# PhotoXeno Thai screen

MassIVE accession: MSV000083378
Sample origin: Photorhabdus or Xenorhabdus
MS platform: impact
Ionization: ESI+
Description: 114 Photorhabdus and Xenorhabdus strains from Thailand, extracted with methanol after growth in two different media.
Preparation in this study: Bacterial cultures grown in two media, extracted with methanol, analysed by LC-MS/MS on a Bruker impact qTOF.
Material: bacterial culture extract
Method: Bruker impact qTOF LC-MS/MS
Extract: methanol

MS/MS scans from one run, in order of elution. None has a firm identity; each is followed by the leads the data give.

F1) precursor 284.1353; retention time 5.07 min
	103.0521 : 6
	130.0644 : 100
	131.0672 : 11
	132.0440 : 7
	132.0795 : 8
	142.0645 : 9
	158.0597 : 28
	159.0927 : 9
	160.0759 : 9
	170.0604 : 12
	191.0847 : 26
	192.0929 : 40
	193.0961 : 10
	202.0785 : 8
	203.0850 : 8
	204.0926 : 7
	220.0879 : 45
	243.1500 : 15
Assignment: Probably not a sample metabolite as such: calcium adduct ion, CaC10H25N2O3Na+. Estimated probability 0.56.

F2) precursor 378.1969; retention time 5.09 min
	98.0584 : 3
	103.0531 : 6 C8H7+
	110.0711 : 1
	116.0693 : 4
	120.0798 : 75
	121.0830 : 8
	126.0543 : 2
	130.0654 : 1
	132.1007 : 2
	183.1493 : 4 C10H19N2O+
	199.1432 : 1
	217.1331 : 10 C13H17N2O+
	218.1368 : 2
	229.1544 : 100 C11H21N2O3+
	230.1579 : 14
	231.1593 : 1
	245.1281 : 4
	376.2222 : 3
Assignment: Ion formula probably C19H28N3O5+. Estimated probability 0.81.

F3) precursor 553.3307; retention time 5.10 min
	98.0588 : 1
	126.0540 : 3
	141.1013 : 1
	155.1173 : 2
	183.1129 : 2
	195.1125 : 2
	200.1393 : 17 C9H18N3O2+
	201.1422 : 2
	228.1343 : 6
	229.1545 : 39 C11H21N2O3+
	230.1577 : 4
	325.1869 : 3
	326.2072 : 100
	327.2104 : 17
	328.2130 : 2
Assignment: Tentatively CCC(C)C(NC(=O)C(N)CC(N)=O)C(=O)N1CCCC1C(=O)N1CCCC1C(=O)NC(CC(C)C)C(=O)O or a related isomer (C26H44N6O7, [M+H]+). Class: Polypeptides. Estimated probability 0.52.
Chance of each structure for C26H44N6O7 [M+H]+: CCC(C)C(NC(=O)C(N)CC(N)=O)C(=O)N1CCCC1C(=O)N1CCCC1C(=O)NC(CC(C)C)C(=O)O: 0.30; CCC(C)C(NC(=O)C1CCCN1C(=O)C1CCCN1C(=O)C(NC(=O)C(N)CC(N)=O)C(C)CC)C(=O)O (in silico): 0.10; not listed: 0.60

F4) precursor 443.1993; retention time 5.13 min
	98.0588 : 14 C5H8NO+
	116.0698 : 40 C5H10NO2+
	159.0441 : 22 C10H7O2+
	183.1491 : 98 C10H19N2O+
	184.1524 : 18
	211.1441 : 100 C11H19N2O2+
	212.1477 : 24
	215.1066 : 46 C14H15O2+
	229.1546 : 33 C11H21N2O3+
	232.1333 : 65 C14H18NO2+
	233.1174 : 17 C14H17O3+
	250.1436 : 53 C14H20NO3+
	268.1540 : 29 C14H22NO4+ (piece *NC(CC(C)C)C(O)Cc1cccc(O)c1C(=O)O)
	324.2278 : 16
	326.2075 : 26
	407.1814 : 12 C20H27N2O7+ loss of 2 H2O
	425.1918 : 14 C20H29N2O8+ loss of H2O
	443.2028 : 25 C20H31N2O9+ (precursor)
Assignment: Likely Amicoumacin B, CC(C)CC(NC(=O)C(O)C(O)C(N)CC(=O)O)C(O)Cc1cccc(O)c1C(=O)O (C20H30N2O9, [M+H]+). Class: Carboxylic acids and derivatives. Estimated probability 0.75.
Chance of each structure for C20H30N2O9 [M+H]+: Amicoumacin B, CC(C)CC(NC(=O)C(O)C(O)C(N)CC(=O)O)C(O)Cc1cccc(O)c1C(=O)O: 0.75; not listed: 0.25

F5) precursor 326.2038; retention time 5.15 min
	100.1109 : 83 C6H14N+
	114.0904 : 100 C6H12NO+
	115.0927 : 11
	116.0698 : 23 C5H10NO2+
	120.0801 : 25
	128.1064 : 58 C7H14NO+
	129.1020 : 27 C6H13N2O+
	138.1010 : 15 C7H12N3+
	142.0859 : 34 C7H12NO2+
	156.1013 : 14 C8H14NO2+
	169.1347 : 14
	182.0910 : 12 C8H12N3O2+
	183.1485 : 18 C10H19N2O+
	188.1749 : 12 C9H22N3O+
	211.1439 : 12 C11H19N2O2+
	222.0232 : 13
	227.1741 : 12 C12H23N2O2+ loss of C4H5NO2
	229.1542 : 29 C11H21N2O3+ loss of C5H7NO
Assignment: Ion formula probably C16H28N3O4+. A better scan would help confirm this. Estimated probability 0.73.

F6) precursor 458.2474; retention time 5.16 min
	98.0595 : 24 C5H8NO+
	110.0706 : 33 C5H8N3+
	116.0696 : 97 C5H10NO2+
	129.1018 : 26 C6H13N2O+
	130.0471 : 25
	155.0805 : 24 C7H11N2O2+
	169.1334 : 27 C9H17N2O+
	181.1329 : 100 C10H17N2O+
	197.1284 : 28 C10H17N2O2+
	201.1244 : 33
	209.1275 : 70 C11H17N2O2+
	213.0855 : 24
	229.1550 : 88
	230.1124 : 41
	263.1389 : 35
	360.1945 : 36 C20H22N7+ loss of C2H10O4
	430.2549 : 55 C21H32N7O3+ loss of CO
	458.2465 : 32 C22H32N7O4+ (precursor)
Assignment: Ion formula probably C22H32N7O4+. A better scan would help confirm this. Estimated probability 0.70.

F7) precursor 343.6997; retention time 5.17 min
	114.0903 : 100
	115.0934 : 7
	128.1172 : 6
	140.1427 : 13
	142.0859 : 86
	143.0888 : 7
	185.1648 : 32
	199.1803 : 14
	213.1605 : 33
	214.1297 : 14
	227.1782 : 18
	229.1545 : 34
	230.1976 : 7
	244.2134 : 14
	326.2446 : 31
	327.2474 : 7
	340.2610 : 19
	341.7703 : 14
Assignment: By mass alone: 140.1427 C9H18N+. No confident formula. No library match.

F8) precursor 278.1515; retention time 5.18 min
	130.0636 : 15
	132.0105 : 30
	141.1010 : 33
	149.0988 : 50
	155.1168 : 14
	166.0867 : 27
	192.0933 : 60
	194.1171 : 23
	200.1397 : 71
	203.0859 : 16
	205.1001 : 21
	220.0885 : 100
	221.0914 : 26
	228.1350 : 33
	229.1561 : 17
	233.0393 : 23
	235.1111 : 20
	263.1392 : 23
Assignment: Candidate ion formulas, none certain: C11H24N3O3S+ (91% of fragment height). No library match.
